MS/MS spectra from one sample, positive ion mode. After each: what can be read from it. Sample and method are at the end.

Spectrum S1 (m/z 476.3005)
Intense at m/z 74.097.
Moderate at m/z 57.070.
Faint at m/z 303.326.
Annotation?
Tentative composition C27H42NO6+. This scan alone may not settle the call. tR 485 s.
Peak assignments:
- 57.070 C4H9+
- 74.097 C4H12N+

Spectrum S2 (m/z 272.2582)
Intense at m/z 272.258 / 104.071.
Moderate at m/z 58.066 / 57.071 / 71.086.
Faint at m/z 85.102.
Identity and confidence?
[M+H]+ of C16H33NO2; probably 2-(Dodecyldimethylammonio)acetate, CCCCCCCCCCCC[N+](C)(C)CC(=O)[O-] or a near isomer. Class: Carboxylic acids and derivatives. tR 485 s.
Peak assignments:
- 57.071 C4H9+
- 58.066 C3H8N+
- 71.086 C5H11+
- 85.102 C6H13+ loss of C10H21NO2
- 104.071 C4H10NO2+ loss of C12H24
- 272.258 precursor
Candidates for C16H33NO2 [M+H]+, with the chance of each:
- 2-(Dodecyldimethylammonio)acetate, CCCCCCCCCCCC[N+](C)(C)CC(=O)[O-] 0.82
- none of these 0.18

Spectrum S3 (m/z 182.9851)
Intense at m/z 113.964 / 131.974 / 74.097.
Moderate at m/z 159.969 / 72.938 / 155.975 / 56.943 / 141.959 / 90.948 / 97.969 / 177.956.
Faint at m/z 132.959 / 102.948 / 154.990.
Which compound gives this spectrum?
Likely inorganic or metal-containing ion. tR 486 s.

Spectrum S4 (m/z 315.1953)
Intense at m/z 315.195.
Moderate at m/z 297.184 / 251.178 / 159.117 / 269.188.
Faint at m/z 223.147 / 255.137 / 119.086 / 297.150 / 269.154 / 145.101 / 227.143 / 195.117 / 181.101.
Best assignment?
The ion is C20H27O3+. This scan alone may not settle the call. tR 486 s.

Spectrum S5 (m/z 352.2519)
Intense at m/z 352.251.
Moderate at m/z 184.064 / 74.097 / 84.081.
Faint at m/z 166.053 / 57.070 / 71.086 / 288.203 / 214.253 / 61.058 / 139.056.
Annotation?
The ion is C17H38NO4S+. tR 488 s.
Peak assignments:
- 57.070 C4H9+
- 71.086 C5H11+
- 74.097 C4H12N+
- 84.081 C5H10N+
- 166.053 C5H12NO3S+ loss of C12H26O
- 184.064 C5H14NO4S+ loss of C12H24
- 214.253 C14H32N+ loss of C3H6O4S
- 352.251 precursor
Candidates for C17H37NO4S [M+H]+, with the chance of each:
- dodecyl-(2-hydroxy-3-sulfopropyl)-dimethylazanium, CCCCCCCCCCCC[N+](C)(C)CC(O)CS(=O)(=O)[O-] 0.30
- none of these 0.70

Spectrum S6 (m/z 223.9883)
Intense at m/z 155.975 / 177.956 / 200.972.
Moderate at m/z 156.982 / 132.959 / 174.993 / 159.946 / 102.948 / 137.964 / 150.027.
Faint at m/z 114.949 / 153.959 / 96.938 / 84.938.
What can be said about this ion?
Likely inorganic or metal-containing ion. tR 490 s.

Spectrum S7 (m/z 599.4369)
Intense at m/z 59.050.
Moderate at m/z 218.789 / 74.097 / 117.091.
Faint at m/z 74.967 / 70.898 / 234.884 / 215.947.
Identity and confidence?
Tentatively PPG (10), CC(O)COC(C)COC(C)COC(C)COC(C)COC(C)COC(C)COC(C)COC(C)COC(C)CO or a related isomer (C30H62O11, [M+H]+). This ion alone may not settle the call. tR 492 s.
Peak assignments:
- 59.050 C3H7O+
- 117.091 C6H13O2+

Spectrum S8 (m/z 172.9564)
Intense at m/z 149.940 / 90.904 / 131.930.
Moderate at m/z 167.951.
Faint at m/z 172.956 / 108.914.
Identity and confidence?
Likely inorganic or metal-containing ion. tR 496 s.

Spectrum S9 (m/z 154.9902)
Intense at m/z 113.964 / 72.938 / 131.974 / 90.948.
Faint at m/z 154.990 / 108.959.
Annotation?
Likely inorganic or metal-containing ion. tR 497 s.

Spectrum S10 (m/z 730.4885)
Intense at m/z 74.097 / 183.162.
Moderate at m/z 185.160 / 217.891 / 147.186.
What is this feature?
By mass alone: 74.097 C4H12N+. Tentative formulas, best first: C42H68NO9+ (score 0.53, explains 50%). Top candidate: [M+H]+ of C42H67NO9. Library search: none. tR 497 s.

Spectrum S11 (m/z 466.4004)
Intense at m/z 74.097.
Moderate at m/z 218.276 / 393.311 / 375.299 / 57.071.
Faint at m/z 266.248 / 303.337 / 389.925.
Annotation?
By mass alone: 74.097 C4H12N+. Tentative formulas, best first: C27H52N3O3+ (score 0.39, explains 44%). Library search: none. tR 497 s.

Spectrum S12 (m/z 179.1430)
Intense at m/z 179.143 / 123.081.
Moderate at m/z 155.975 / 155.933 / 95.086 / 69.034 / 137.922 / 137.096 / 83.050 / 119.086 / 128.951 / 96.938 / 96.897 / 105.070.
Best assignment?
C12H19O+; most likely C12H18O as [M+H]+. No structure assigned. tR 497 s.
Peak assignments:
- 69.034 C4H5O+ loss of C8H14
- 83.050 C5H7O+ loss of C7H12
- 95.086 C7H11+ loss of C5H8O
- 105.070 C8H9+ loss of C4H10O
- 119.086 C9H11+ loss of C3H8O
- 123.081 C8H11O+ loss of C4H8
- 137.096 C9H13O+ loss of C3H6
- 179.143 precursor

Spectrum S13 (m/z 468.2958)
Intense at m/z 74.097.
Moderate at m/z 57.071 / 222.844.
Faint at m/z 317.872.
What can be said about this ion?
By mass alone: 74.097 C4H12N+. Tentative formulas, best first: C25H42NO7+ (score 0.18, explains 41%). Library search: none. tR 500 s.

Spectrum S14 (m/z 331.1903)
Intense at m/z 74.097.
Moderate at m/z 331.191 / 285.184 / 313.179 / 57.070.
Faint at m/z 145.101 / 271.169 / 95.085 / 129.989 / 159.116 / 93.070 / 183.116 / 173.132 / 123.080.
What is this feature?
The ion is C20H27O4+. This scan alone may not settle the call. Some main peaks are unassigned, so the spectrum may be mixed. tR 506 s.

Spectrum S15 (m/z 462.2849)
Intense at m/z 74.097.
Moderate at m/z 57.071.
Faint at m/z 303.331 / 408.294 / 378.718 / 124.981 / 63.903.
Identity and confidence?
Tentative composition C26H40NO6+. This scan alone may not settle the call. tR 506 s.
Peak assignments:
- 57.071 C4H9+
- 74.097 C4H12N+

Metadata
Source given for the study: environmental samples
Instrument: Q Exactive
Run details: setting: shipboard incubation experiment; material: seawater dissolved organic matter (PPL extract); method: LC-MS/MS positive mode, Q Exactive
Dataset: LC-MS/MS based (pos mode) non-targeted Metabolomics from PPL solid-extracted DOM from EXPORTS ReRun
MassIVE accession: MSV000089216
